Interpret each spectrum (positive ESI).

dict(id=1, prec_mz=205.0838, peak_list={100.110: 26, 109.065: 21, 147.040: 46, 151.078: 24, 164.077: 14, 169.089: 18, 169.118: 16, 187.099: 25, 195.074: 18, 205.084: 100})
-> Ion formula C10H14NaO3+; adduct and structure open. Another ion of the same compound would help confirm this. Some main peaks are unassigned, so the spectrum may be mixed. Elutes at 1.8 min.

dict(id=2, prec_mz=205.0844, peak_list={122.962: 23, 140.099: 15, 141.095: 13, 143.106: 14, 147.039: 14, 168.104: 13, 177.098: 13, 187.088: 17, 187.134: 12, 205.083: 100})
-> Ion formula C10H14NaO3+; adduct and structure open. Another ion of the same compound would help confirm this. Some main peaks are unassigned, so the spectrum may be mixed. Elutes at 1.9 min.

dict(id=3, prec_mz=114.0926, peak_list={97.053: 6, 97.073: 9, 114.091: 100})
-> Tentative composition C6H12NO+. This scan alone may not settle the call. Elutes at 1.9 min.

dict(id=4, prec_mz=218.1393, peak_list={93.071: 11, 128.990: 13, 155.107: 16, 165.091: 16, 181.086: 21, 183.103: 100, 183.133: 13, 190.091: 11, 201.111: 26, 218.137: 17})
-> Tentative composition C10H20NO4+. Elutes at 1.9 min.
Peak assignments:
- 93.071: C7H9+
- 155.107: C9H15O2+
- 165.091: C10H13O2+
- 183.103: C10H15O3+
- 201.111: C10H17O4+
- 218.137: C10H20NO4+ precursor

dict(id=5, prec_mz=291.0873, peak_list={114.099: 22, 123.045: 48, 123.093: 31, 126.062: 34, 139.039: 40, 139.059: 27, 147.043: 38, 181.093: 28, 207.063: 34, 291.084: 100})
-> [M+H]+ of C15H14O6; a weak lead is epicatechin, Oc1cc(O)c2c(c1)OC(c1ccc(O)c(O)c1)C(O)C2 or something close to it. Some main peaks are unassigned, so the spectrum may be mixed. Elutes at 2.0 min.

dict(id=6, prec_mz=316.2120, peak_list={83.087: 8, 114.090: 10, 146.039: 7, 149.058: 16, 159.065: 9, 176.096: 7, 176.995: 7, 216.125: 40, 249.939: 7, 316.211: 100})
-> Tentative composition C16H30NO5+. Elutes at 2.0 min.

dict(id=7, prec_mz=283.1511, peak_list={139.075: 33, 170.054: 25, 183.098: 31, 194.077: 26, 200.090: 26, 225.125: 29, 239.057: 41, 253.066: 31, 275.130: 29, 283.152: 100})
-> Tentative composition C15H23O5+. This scan alone may not settle the call. Some main peaks are unassigned, so the spectrum may be mixed. Elutes at 2.0 min.

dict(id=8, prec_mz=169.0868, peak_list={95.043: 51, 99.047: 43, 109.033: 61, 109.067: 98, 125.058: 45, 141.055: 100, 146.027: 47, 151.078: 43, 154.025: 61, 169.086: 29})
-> Ion formula C9H13O3+; adduct and structure open. This scan alone may not settle the call. Elutes at 2.1 min.

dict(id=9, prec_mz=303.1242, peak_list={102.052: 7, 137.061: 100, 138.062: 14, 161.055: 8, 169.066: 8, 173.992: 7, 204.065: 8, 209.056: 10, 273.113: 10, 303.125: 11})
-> Tentative composition C17H19O5+. This scan alone may not settle the call. Elutes at 2.1 min.
Peak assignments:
- 137.061: C8H9O2+
- 169.066: C12H9O+
- 273.113: C16H17O4+
- 303.125: C17H19O5+ precursor
Candidates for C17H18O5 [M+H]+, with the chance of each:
- COc1ccc(CCC(=O)c2c(O)cc(C)cc2O)cc1O 0.09
- 1,3-bis(4-hydroxy-3-methoxyphenyl)propan-2-one, COc1cc(CC(=O)Cc2ccc(O)c(OC)c2)ccc1O 0.03
- other 0.88

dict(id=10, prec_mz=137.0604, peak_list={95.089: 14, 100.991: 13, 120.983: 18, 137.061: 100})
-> Tentative composition C8H9O2+. This scan alone may not settle the call. Elutes at 2.1 min.

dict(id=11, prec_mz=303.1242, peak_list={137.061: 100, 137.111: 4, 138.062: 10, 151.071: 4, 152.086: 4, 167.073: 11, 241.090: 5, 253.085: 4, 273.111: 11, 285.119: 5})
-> Ion formula C17H19O5+; adduct and structure open. This scan alone may not settle the call. Elutes at 2.1 min.
Peak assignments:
- 137.061: C8H9O2+
- 273.111: C16H17O4+

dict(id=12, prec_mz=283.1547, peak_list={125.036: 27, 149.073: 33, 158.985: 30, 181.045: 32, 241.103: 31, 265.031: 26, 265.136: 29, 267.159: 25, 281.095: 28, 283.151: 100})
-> Tentative composition C15H23O5+. This scan alone may not settle the call. Some main peaks are unassigned, so the spectrum may be mixed. Elutes at 2.2 min.

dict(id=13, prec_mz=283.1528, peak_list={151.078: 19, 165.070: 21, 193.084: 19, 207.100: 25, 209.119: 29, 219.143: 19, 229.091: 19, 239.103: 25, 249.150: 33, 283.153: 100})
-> Tentative composition C15H23O5+. This scan alone may not settle the call. Some main peaks are unassigned, so the spectrum may be mixed. Elutes at 2.2 min.

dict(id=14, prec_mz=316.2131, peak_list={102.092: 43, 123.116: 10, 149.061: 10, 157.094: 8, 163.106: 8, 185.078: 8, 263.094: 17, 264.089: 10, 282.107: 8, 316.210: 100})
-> Tentative composition C16H30NO5+. This scan alone may not settle the call. Elutes at 2.2 min.

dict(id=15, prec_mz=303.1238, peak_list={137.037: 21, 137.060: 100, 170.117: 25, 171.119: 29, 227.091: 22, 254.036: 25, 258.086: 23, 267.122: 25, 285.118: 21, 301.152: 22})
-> Tentative composition C17H19O5+. Elutes at 2.2 min.

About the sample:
Acquired on: maXis
Study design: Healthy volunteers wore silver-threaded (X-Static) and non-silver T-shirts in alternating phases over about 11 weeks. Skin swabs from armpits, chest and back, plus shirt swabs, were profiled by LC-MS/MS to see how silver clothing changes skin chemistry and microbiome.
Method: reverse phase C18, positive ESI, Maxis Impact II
Run type: blank
Dataset: Lululemon clothes study
